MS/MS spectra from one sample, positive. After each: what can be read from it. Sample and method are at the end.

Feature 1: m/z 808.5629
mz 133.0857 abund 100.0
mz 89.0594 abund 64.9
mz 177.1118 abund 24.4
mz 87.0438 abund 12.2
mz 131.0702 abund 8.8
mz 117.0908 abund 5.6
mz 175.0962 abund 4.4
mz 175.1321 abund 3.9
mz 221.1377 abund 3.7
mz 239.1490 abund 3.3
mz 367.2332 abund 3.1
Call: Ion formula probably C38H82NO16+. RT = 397 s.
Assigned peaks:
177.1118 C8H17O4+
175.0962 C8H15O4+
131.0702 C6H11O3+
117.0908 C6H13O2+
89.0594 C4H9O2+
87.0438 C4H7O2+
Ranked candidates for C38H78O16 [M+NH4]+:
OCCOCCOCCOCCOCCOCCOCCOCCCCCCCCCCOCCOCCOCCOCCOCCOCCOCCO (in silico) (12%)
CCCCCCCCOCCOCCOCCOCCOCCOCCOCCOCCOCCOCCOCCOCCOCCOCCOCCO (11%)
other (77%)

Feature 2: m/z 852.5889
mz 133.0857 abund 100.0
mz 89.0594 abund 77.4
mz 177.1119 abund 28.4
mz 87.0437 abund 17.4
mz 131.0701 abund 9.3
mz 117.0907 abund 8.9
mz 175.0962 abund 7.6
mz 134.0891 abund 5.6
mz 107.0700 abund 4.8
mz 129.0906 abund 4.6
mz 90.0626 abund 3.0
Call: By mass alone: 131.0701 C6H11O3+, 89.0594 C4H9O2+, 87.0437 C4H7O2+. Often a marker: 89.0594 (polyethylene glycol unit); isomers are possible. RT = 398 s

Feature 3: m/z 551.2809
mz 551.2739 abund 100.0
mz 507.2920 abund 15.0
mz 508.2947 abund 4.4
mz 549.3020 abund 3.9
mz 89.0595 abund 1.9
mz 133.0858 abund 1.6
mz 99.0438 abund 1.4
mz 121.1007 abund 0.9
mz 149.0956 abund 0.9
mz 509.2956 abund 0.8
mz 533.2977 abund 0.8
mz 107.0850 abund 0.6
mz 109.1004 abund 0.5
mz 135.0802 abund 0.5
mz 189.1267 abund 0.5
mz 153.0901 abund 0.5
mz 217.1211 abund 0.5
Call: Ranked ion formulas (unconfirmed): C24H43N2O12+ 0.09. Mass differences fit CO2 to 507.2920. By mass alone: 121.1007 C9H13+, 89.0595 C4H9O2+. RT = 404 s

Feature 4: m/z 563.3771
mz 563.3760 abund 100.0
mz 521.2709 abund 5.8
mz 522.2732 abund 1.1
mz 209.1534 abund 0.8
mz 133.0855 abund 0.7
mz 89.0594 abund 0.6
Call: Ion formula probably C29H55O10+. A better scan would help confirm this. RT = 405 s

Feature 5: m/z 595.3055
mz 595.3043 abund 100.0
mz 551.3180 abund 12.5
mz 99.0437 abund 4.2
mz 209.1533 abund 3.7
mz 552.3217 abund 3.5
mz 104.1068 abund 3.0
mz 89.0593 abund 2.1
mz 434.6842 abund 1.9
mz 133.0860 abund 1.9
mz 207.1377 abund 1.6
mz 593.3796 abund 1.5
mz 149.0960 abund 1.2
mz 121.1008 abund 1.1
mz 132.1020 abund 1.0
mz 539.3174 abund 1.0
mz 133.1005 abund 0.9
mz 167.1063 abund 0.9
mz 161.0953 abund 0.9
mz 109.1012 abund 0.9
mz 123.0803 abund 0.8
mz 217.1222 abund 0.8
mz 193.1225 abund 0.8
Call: By mass alone: 149.0960 C10H13O+, 132.1020 C6H14NO2+, 123.0803 C8H11O+, 121.1008 C9H13+, 109.1012 C8H13+, 104.1068 C5H14NO+, 89.0593 C4H9O2+. Often a marker: 104.1068 (choline), 89.0593 (polyethylene glycol unit); isomers are possible. RT = 406 s

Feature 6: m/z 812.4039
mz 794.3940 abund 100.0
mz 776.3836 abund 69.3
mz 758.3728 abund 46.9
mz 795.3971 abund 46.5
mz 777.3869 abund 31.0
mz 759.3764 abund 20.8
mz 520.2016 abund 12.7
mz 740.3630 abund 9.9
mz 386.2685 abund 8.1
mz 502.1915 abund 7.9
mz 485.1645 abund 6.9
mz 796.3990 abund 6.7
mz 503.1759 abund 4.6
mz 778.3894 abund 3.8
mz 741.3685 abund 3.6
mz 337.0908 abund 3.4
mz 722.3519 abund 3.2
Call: Mass differences fit H2O to 794.3940, 2 H2O to 776.3836, 3 H2O to 758.3728. RT = 408 s

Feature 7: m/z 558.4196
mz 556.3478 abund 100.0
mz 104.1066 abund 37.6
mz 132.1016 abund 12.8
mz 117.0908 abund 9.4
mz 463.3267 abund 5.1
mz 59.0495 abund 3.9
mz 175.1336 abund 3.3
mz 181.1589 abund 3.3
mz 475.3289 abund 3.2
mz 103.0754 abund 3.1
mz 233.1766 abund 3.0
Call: Ion formula probably C27H60NO10+. RT = 409 s

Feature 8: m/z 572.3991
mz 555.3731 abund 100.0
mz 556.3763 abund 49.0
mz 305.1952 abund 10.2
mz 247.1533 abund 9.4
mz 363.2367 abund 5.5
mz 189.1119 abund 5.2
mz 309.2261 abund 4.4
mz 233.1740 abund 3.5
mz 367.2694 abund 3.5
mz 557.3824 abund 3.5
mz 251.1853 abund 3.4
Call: Ion C27H58NO11+, likely [M+NH4]+ of C27H54O11; structure open. A better scan would help confirm this. RT = 411 s.
Assigned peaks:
555.3731 C27H55O11+ loss of NH3
309.2261 C15H33O6+
305.1952 C15H29O6+
247.1533 C12H23O5+
189.1119 C9H17O4+
Ranked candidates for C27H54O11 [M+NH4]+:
CC(O)COC(C)COC(C)COC(C)COC(C)COC(C)COC(C)COC(C)COC(C)C(=O)O (in silico) (13%)
CC(O)COC(C)COC(C)COC(C)C(=O)OC(C)COC(C)COC(C)COC(C)COC(C)CO (4%)
other (83%)

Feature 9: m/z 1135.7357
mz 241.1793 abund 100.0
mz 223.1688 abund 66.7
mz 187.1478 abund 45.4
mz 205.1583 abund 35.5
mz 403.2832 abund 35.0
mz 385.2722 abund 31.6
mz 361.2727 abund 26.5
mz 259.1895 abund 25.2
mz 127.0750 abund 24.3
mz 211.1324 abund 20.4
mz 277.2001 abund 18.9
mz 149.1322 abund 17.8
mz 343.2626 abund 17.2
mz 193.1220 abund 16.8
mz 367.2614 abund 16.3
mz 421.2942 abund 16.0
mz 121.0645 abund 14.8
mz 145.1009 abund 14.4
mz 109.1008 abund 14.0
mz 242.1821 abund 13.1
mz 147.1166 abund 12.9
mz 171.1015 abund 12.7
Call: By mass alone: 171.1015 C9H15O3+, 149.1322 C11H17+, 147.1166 C11H15+, 145.1009 C11H13+, 121.0645 C8H9O+, 109.1008 C8H13+. RT = 412 s

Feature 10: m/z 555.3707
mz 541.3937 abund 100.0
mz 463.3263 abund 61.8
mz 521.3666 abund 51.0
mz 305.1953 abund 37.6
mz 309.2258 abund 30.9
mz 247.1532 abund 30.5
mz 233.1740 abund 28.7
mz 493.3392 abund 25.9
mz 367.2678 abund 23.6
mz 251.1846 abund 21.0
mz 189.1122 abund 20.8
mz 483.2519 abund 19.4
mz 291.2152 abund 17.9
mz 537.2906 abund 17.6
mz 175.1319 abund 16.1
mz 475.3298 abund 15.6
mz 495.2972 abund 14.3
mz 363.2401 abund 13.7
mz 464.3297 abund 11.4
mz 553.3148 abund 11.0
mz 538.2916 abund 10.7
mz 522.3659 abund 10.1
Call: Ion formula probably C27H55O11+. A better scan would help confirm this. RT = 415 s

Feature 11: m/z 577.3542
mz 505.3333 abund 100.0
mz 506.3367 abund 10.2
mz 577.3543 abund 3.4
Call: [M+Na]+ of C27H54O11; best candidate, uncertain: CCCCCCCCOCCOCCOCCOCCOCCOCCOCCOCCOCCC(=O)O. Class: Carboxylic acids and derivatives. RT = 417 s.
Assigned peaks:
577.3543 C27H54NaO11+ precursor
505.3333 C24H50NaO9+ loss of C3H4O2
Ranked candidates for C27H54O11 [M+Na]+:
CCCCCCCCOCCOCCOCCOCCOCCOCCOCCOCCOCCC(=O)O (51%)
other (49%)

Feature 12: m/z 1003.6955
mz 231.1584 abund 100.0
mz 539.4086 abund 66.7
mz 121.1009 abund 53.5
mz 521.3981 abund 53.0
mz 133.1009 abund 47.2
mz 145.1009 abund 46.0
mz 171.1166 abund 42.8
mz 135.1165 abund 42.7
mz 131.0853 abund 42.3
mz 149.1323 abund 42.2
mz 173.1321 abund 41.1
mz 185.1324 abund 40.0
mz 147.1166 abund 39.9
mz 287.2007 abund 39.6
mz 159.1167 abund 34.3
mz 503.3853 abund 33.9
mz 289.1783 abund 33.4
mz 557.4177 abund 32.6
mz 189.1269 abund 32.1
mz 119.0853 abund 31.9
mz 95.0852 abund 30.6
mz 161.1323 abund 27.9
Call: By mass alone: 173.1321 C13H17+, 171.1166 C13H15+, 161.1323 C12H17+, 159.1167 C12H15+, 149.1323 C11H17+, 147.1166 C11H15+, 145.1009 C11H13+, 135.1165 C10H15+, 131.0853 C10H11+, 121.1009 C9H13+, 119.0853 C9H11+, 95.0852 C7H11+. RT = 418 s

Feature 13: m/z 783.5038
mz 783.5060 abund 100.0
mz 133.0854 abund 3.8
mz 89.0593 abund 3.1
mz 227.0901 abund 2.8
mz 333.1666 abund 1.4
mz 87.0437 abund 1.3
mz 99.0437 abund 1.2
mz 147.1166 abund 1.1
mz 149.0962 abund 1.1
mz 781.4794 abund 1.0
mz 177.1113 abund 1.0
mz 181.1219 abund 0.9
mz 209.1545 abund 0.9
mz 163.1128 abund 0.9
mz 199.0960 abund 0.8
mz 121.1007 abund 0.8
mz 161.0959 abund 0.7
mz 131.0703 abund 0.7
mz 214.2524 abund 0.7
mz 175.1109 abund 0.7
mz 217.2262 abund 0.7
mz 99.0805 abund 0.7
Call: By mass alone: 149.0962 C10H13O+, 147.1166 C11H15+, 131.0703 C6H11O3+, 121.1007 C9H13+, 99.0805 C6H11O+, 89.0593 C4H9O2+, 87.0437 C4H7O2+. Often a marker: 89.0593 (polyethylene glycol unit); isomers are possible. RT = 424 s

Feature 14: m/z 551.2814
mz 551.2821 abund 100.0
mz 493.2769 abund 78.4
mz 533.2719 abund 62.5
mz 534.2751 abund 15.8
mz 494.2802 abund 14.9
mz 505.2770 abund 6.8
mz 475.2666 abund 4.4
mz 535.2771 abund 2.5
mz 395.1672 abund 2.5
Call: Ion C27H44NaO10+, likely [M+Na]+ of C27H44O10; structure open. RT = 429 s.
Assigned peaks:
551.2821 C27H44NaO10+ precursor
533.2719 C27H42NaO9+ loss of H2O
505.2770 C26H42NaO8+ loss of CH2O2

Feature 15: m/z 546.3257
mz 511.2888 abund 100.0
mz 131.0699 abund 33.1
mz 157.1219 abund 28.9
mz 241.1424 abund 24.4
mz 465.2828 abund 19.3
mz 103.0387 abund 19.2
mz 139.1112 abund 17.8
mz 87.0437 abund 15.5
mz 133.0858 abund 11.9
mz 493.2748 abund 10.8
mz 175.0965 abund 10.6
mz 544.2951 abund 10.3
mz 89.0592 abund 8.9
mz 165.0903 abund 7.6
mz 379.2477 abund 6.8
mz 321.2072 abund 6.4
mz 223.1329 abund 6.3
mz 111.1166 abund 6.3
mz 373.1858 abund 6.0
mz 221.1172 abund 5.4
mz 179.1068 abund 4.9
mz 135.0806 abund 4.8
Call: Ion C27H48NO10+, likely [M+NH4]+ of C27H44O10; structure open. RT = 429 s.
Assigned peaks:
511.2888 C27H43O9+ loss of H2O + NH3
465.2828 C26H41O7+ loss of CH7NO3
379.2477 C22H35O5+
373.1858 C18H29O8+
241.1424 C13H21O4+
223.1329 C13H19O3+
221.1172 C13H17O3+
179.1068 C11H15O2+
175.0965 C8H15O4+
165.0903 C10H13O2+
157.1219 C9H17O2+
139.1112 C9H15O+
135.0806 C9H11O+
131.0699 C6H11O3+
111.1166 C8H15+
103.0387 C4H7O3+
89.0592 C4H9O2+
87.0437 C4H7O2+

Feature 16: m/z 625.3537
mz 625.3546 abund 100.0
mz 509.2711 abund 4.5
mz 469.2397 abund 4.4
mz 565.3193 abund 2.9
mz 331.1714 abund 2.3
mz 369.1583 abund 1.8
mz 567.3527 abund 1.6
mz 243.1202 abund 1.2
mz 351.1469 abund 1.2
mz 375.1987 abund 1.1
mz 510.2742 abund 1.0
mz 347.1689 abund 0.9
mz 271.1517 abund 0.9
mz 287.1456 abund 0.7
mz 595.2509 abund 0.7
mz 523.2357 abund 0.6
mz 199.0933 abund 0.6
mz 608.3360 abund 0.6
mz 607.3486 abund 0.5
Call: Unknown. RT = 430 s

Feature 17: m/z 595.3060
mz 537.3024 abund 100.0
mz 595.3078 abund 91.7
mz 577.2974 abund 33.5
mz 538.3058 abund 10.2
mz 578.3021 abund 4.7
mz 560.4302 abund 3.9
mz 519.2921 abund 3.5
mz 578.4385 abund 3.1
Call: Ion C29H48NaO11+, likely [M+Na]+ of C29H48O11; structure open. RT = 431 s.
Assigned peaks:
595.3078 C29H48NaO11+ precursor
577.2974 C29H46NaO10+ loss of H2O

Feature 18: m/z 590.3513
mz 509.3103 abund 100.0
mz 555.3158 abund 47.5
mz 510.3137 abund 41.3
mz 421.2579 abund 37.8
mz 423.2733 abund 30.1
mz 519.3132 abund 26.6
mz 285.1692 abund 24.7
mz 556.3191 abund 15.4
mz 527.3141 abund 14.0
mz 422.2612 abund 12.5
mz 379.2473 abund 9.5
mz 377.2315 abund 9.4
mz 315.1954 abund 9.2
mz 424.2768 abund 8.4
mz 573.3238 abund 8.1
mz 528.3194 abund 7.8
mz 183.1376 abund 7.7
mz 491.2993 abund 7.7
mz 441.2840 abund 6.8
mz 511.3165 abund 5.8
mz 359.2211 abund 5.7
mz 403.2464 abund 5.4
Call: Ion C29H52NO11+, likely [M+NH4]+ of C29H48O11; structure open. A better scan would help confirm this. RT = 433 s.
Assigned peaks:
573.3238 C29H49O11+ loss of NH3
555.3158 C29H47O10+ loss of H2O + NH3
519.3132 C26H47O10+ loss of C3H5NO
509.3103 C28H45O8+ loss of CH7NO3
491.2993 C28H43O7+ loss of CH9NO4
441.2840 C24H41O7+
423.2733 C24H39O6+
379.2473 C22H35O5+
315.1954 C20H27O3+
285.1692 C15H25O5+
183.1376 C11H19O2+

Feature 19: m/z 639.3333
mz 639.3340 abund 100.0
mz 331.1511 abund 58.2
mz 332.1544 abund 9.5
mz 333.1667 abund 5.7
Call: Ranked ion formulas (unconfirmed): C28H51N2O14+ 0.17. RT = 433 s

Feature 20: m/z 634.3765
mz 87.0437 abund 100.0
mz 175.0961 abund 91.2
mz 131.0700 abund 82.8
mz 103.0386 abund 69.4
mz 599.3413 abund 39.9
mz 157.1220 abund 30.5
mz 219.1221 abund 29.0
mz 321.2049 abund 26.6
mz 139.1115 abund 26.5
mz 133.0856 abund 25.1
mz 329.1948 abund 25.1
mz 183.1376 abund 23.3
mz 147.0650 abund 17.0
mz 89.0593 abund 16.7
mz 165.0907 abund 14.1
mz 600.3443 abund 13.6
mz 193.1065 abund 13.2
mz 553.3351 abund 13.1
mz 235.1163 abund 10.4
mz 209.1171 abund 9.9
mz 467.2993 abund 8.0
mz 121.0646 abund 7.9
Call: By mass alone: 157.1220 C9H17O2+, 139.1115 C9H15O+, 131.0700 C6H11O3+, 121.0646 C8H9O+, 103.0386 C4H7O3+, 89.0593 C4H9O2+, 87.0437 C4H7O2+. Often a marker: 89.0593 (polyethylene glycol unit); isomers are possible. RT = 434 s

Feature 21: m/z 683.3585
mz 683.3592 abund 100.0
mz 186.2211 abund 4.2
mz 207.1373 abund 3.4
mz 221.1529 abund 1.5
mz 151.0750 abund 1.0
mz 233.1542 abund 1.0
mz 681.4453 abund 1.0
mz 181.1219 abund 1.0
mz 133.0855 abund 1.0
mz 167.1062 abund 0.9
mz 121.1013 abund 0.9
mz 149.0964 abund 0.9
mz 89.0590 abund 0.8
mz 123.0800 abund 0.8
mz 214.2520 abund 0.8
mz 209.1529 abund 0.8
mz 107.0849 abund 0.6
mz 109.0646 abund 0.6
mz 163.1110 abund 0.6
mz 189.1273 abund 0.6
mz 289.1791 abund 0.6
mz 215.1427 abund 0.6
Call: Ion C33H56NaO13+, likely [M+Na]+ of C33H56O13; structure open. Another ion of the same compound would help confirm this. RT = 436 s.
Assigned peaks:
683.3592 C33H56NaO13+ precursor
289.1791 C18H25O3+
233.1542 C15H21O2+
221.1529 C14H21O2+
215.1427 C15H19O+
209.1529 C13H21O2+
207.1373 C13H19O2+
189.1273 C13H17O+
181.1219 C11H17O2+
167.1062 C10H15O2+
163.1110 C11H15O+
151.0750 C9H11O2+
149.0964 C10H13O+
123.0800 C8H11O+
121.1013 C9H13+
109.0646 C7H9O+
107.0849 C8H11+
89.0590 C4H9O2+

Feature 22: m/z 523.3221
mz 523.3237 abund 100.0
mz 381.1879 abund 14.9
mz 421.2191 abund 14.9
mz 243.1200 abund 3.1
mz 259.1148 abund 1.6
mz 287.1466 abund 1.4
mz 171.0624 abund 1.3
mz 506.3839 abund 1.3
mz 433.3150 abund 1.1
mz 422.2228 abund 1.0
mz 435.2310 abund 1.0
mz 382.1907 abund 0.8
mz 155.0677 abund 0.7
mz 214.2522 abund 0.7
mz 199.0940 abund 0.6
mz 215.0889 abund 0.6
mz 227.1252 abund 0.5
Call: Ion formula probably C27H48NaO8+. RT = 438 s.
Assigned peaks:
523.3237 C27H48NaO8+ precursor
433.3150 C23H45O7+ loss of C4H3NaO
421.2191 C21H34NaO7+
381.1879 C18H30NaO7+
287.1466 C12H24NaO6+
259.1148 C10H20NaO6+
243.1200 C10H20NaO5+
199.0940 C8H16NaO4+
171.0624 C6H12NaO4+
155.0677 C6H12NaO3+

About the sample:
Sample origin: Ostreopsis
Mass spectrometer: LTQ Orbitrap Elite
Preparation in this study: Culture supernatant extracted by solid phase extraction on PPL at pH 2 or pH 8, eluted with methanol; LC-MS/MS on LTQ Orbitrap Elite, HCD 25 fragmentation in some runs.
Material: culture supernatant
Extract: PPL solid phase extraction at pH 8
Method: HCD 25 fragmentation
Title: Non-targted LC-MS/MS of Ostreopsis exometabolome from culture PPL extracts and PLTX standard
